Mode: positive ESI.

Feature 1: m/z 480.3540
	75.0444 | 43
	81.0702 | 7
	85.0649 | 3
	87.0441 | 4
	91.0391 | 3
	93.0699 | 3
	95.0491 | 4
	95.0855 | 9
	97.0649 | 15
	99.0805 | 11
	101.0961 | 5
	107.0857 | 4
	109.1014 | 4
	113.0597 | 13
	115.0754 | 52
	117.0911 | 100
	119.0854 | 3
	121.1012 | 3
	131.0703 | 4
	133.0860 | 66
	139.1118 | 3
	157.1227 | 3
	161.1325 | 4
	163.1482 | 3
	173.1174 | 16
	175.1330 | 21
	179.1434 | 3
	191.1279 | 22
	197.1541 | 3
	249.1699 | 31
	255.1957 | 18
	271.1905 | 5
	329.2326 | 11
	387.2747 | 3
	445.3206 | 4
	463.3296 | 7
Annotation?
Peaks explained: 133.0860 C6H13O3+, 117.0911 C6H13O2+. Best ion formula, uncertain: C24H50NO8+. Estimated probability 0.64. RT 9.8 min.

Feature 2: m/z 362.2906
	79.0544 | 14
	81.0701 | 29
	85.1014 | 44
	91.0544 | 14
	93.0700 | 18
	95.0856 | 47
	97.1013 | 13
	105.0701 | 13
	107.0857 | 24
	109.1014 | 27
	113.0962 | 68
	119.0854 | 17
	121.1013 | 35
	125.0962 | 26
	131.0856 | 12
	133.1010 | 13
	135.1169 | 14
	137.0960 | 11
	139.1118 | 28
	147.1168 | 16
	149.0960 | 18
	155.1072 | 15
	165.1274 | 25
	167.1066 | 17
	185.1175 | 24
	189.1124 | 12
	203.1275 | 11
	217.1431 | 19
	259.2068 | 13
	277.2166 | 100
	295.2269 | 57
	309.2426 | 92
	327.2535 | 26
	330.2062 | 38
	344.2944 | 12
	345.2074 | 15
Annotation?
Losses from the precursor: H2O + NH3 to 327.2535. Assigned ions: 309.2426 C19H33O3+, 295.2269 C18H31O3+, 277.2166 C18H29O2+, 113.0962 C7H13O+, 95.0856 C7H11+, 85.1014 C6H13+. Tentatively the lipid FA 18:1;O3 methyl ester (C19H36O5, [M+NH4]+). Estimated probability 0.55. RT 9.7 min.

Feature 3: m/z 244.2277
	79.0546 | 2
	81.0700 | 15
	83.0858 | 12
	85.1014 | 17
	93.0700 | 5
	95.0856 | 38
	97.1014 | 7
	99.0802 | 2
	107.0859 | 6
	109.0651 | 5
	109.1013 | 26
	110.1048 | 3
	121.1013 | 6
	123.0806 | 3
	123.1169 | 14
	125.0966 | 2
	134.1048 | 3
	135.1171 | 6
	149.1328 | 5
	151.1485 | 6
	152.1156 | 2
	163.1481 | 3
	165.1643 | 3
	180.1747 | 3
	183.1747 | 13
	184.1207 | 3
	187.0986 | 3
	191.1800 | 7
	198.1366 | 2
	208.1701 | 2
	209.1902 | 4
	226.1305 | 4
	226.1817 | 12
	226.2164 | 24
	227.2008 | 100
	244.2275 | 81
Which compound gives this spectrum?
Losses from the precursor: NH3 to 227.2008, H2O to 226.2164. Fragments: 227.2008 C14H27O2+, 95.0856 C7H11+. [M+H]+ of C14H29NO2; probably N-lauroylethanolamine, CCCCCCCCCCCC(=O)NCCO or a near isomer. Class: Organonitrogen compounds. Estimated probability 0.71. RT 9.8 min.

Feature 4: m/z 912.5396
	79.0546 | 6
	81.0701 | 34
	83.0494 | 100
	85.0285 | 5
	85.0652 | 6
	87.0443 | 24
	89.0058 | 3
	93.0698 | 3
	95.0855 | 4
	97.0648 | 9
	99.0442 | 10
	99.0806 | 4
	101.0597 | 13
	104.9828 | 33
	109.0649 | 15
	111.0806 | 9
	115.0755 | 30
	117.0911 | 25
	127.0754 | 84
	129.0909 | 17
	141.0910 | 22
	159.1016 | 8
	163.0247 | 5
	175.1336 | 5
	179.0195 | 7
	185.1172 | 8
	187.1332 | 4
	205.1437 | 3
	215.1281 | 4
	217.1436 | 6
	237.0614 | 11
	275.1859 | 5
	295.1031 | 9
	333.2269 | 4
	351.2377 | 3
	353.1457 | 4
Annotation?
Fragments with one fitting formula: 141.0910 C8H13O2+, 129.0909 C7H13O2+, 127.0754 C7H11O2+, 117.0911 C6H13O2+, 115.0755 C6H11O2+, 87.0443 C4H7O2+, 83.0494 C5H7O+, 81.0701 C6H9+. No formula scored well. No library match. RT 9.8 min.

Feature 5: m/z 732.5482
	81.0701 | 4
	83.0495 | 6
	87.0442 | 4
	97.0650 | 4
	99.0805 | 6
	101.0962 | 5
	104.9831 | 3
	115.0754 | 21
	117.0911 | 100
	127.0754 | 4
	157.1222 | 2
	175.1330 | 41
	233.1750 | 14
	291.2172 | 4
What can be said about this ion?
Assigned ions: 233.1750 C12H25O4+, 175.1330 C9H19O3+, 117.0911 C6H13O2+, 115.0754 C6H11O2+, 99.0805 C6H11O+, 83.0495 C5H7O+. Likely PPG (12), CC(O)COC(C)COC(C)COC(C)COC(C)COC(C)COC(C)COC(C)COC(C)COC(C)COC(C)COC(C)CO (C36H74O13, [M+NH4]+). Class: Organooxygen compounds. Estimated probability 0.89. RT 9.8 min.
Ranked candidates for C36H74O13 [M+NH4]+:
PPG (12), CC(O)COC(C)COC(C)COC(C)COC(C)COC(C)COC(C)COC(C)COC(C)COC(C)COC(C)COC(C)CO 89%
other 11%

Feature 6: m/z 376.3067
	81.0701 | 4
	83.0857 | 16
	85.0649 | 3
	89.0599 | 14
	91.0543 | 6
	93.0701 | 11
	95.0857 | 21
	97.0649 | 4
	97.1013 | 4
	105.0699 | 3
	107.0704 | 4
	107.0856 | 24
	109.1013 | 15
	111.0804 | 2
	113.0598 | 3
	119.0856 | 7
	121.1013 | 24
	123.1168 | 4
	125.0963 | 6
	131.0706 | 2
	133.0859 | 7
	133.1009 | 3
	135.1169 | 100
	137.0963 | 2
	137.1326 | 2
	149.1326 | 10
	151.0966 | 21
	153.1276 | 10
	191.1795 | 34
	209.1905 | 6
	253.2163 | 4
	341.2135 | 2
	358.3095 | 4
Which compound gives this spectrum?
Fragment formulas: 191.1795 C14H23+, 135.1169 C10H15+, 121.1013 C9H13+. Ion C20H42NO5+, likely [M+NH4]+ of C20H38O5; structure open. Estimated probability 0.89. RT 9.7 min.

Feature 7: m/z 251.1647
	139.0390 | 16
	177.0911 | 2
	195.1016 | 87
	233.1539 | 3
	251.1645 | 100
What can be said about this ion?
Losses from the precursor: C4H8 to 195.1016. Main product ions: 195.1016 C11H15O3+, 139.0390 C7H7O3+. Tentatively 3,5-Di-Tert-Butyl-4-Hydroxybenzoic Acid, CC(C)(C)c1cc(C(=O)O)cc(C(C)(C)C)c1O (C15H22O3, [M+H]+). Estimated probability 0.57. RT 9.7 min.
Ranked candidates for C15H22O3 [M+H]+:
3,5-Di-Tert-Butyl-4-Hydroxybenzoic Acid, CC(C)(C)c1cc(C(=O)O)cc(C(C)(C)C)c1O 57%
other 43%

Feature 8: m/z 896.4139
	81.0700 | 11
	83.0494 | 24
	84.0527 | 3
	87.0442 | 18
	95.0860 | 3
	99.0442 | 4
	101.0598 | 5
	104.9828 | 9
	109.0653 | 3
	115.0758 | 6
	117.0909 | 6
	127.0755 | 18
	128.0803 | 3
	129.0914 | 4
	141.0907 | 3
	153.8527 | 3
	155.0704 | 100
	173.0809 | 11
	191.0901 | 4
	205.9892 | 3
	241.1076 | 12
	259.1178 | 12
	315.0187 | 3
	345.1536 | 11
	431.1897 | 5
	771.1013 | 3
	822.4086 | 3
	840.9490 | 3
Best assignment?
Tentatively CC(O)CC(=O)OC(C)CC(=O)OC(C)CC(=O)OC(C)CC(=O)OC(C)CC(=O)OC(C)CC(=O)OC(C)CC(=O)OC(C)CC(=O)OC(C)CC(=O)OC(C)CC(=O)O (C40H62O21, [M+NH4]+). A better scan would help confirm this. Estimated probability 0.66. RT 9.9 min.
Ranked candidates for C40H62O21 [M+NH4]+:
CC(O)CC(=O)OC(C)CC(=O)OC(C)CC(=O)OC(C)CC(=O)OC(C)CC(=O)OC(C)CC(=O)OC(C)CC(=O)OC(C)CC(=O)OC(C)CC(=O)OC(C)CC(=O)O 66%
other 34%

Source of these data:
Source given for the study: environmental samples
MS platform: Q Exactive
Preparation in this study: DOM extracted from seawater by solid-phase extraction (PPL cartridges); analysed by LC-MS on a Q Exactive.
This injection: method: Q Exactive LC-MS; material: coral reef seawater dissolved organic matter; extract: solid-phase extraction (PPL); setting: coral reef
Data set: DOM - Curacao Coral Reef
Tags: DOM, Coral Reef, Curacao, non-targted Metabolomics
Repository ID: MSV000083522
